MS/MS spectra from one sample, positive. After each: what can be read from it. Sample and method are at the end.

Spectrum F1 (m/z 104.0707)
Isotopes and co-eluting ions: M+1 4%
strong (>30%): 86.060 [C4H8NO+ loss of H2O] 104.071 [C4H10NO2+ (precursor)]
medium (5-30%): 57.034 [C3H5O+ loss of CH5NO] 58.066 [C3H8N+ loss of CH2O2] 67.079
Annotation?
Tentatively 3-aminoisobutanoic acid, CC(CN)C(=O)O (C4H9NO2, [M+H]+). Retention 12.1 min. CE 35.
Chance of each structure for C4H9NO2 [M+H]+: 3-aminoisobutanoic acid, CC(CN)C(=O)O, p=62% | something else, p=38%

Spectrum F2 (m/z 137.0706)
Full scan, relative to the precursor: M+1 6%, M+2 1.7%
strong (>30%): 137.071 [C7H9N2O+ (precursor)]
medium (5-30%): 94.065 [C6H8N+ loss of HNCO]
weak (<5%): 81.070 [C6H9+ loss of CN2O] 95.086 110.060 [C6H8NO+ loss of HCN]
Which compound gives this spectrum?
Tentatively 1-Methylnicotinamide, C[n+]1cccc(C(N)=O)c1 (C7H9N2O, [M]+). Likely class: Pyridines and derivatives. Retention 12.1 min. CE 40.
Chance of each structure for C7H9N2O [M]+: 1-Methylnicotinamide, C[n+]1cccc(C(N)=O)c1, p=59% | something else, p=41%

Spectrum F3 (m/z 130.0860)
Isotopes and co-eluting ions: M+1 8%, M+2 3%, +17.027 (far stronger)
strong (>30%): 84.081 [C5H10N+ loss of CH2O2] 130.086 [C6H12NO2+ (precursor)]
medium (5-30%): 84.045 [C4H6NO+ loss of C2H6O]
What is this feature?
Tentatively Pipecolic acid, O=C(O)C1CCCCN1 (C6H11NO2, [M+H]+). Likely class: Carboxylic acids and derivatives. Retention 11.8 min. CE 35.
Chance of each structure for C6H11NO2 [M+H]+: Pipecolic acid, O=C(O)C1CCCCN1, p=69% | something else, p=31%

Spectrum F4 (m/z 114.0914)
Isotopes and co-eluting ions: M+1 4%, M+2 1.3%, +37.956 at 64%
strong (>30%): 70.066 [C4H8N+ loss of C2H4O] 88.076 [C4H10NO+ loss of C2H2]
medium (5-30%): 61.464 61.747 71.318
What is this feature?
C6H12NO+; most likely C6H11NO as [M+H]+. No structure assigned. Retention 11.8 min. CE 35.
Chance of each structure for C6H13NO2 [M+H-H2O]+: 4-(2-Hydroxyethyl)morpholine, OCCN1CCOCC1, p=16% | something else, p=84%

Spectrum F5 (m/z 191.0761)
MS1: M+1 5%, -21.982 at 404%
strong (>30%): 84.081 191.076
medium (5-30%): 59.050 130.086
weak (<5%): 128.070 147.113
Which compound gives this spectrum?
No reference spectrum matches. No formula scored well. Fragments with one fitting formula: 59.050 C3H7O+. Retention 11.9 min. CE 35.

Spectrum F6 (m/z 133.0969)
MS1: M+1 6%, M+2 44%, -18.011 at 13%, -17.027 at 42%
strong (>30%): 70.066 [C4H8N+ loss of CH5NO2] 88.022 116.071 [C5H10NO2+ loss of NH3]
medium (5-30%): 115.087 [C5H11N2O+ loss of H2O]
weak (<5%): 68.919 79.994
Which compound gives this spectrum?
Likely Ornithine, NCCCC(N)C(=O)O (C5H12N2O2, [M+H]+). Retention 11.9 min. CE 35.
Chance of each structure for C5H12N2O2 [M+H]+: Ornithine, NCCCC(N)C(=O)O, p=81% | something else, p=19%

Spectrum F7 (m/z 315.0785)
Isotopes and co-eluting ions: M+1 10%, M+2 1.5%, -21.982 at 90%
strong (>30%): 169.094 [C6H14N2NaO2+ loss of C4H2O6] 315.079 [C10H16N2NaO8+ (precursor)]
medium (5-30%): 182.042 [C6H9NNaO4+ loss of C4H7NO4] 212.094 257.074 [C8H14N2NaO6+ loss of C2H2O2]
weak (<5%): 91.055 [C7H7+]
Annotation?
Likely EDTA, O=C(O)CN(CCN(CC(=O)O)CC(=O)O)CC(=O)O (C10H16N2O8, [M+Na]+). Retention 11.8 min. CE 35.
Chance of each structure for C10H16N2O8 [M+Na]+: EDTA, O=C(O)CN(CCN(CC(=O)O)CC(=O)O)CC(=O)O, p=81% | O=CC(O)N(CCN(CC(=O)O)CC(=O)O)CC(=O)O, p=4% | O=COCN(CCN(CC(=O)O)CC(=O)O)CC(=O)O, p=3% | something else, p=12%

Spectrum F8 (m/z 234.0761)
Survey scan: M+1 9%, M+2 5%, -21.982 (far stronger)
strong (>30%): 144.993 [C3H6NaO3S+ loss of C4H11NO] 234.076 [C7H17NNaO4S+ (precursor)]
medium (5-30%): 111.044 [C6H7O2+ loss of CH10NNaO2S] 112.074 [C4H11NNaO+ loss of C3H6O3S] 155.069 163.003 [C3H8NaO4S+ loss of C4H9N] 173.081 201.954 217.107
weak (<5%): 136.879
What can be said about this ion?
Tentatively C[N+](C)(CCO)CCCS(=O)(=O)[O-] (C7H17NO4S, [M+Na]+). Likely class: Organic sulfonic acids and derivatives. Retention 12.0 min. CE 35.
Chance of each structure for C7H17NO4S [M+Na]+: C[N+](C)(CCO)CCCS(=O)(=O)[O-], p=59% | something else, p=41%

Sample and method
Source: Mus musculus
Instrument: Thermo Q Exactive Orbitrap
Sample metadata: time: embryonic day 15; genotype: Akita diabetic dam; treatment: 13C-glucose infusion of dam for 3 hours; health: diabetic pregnancy (hyperglycemic); material: maternal serum; chromatography: HILIC; SeQuant ZIC-HILIC (150 x 2.1mm,5um)
Data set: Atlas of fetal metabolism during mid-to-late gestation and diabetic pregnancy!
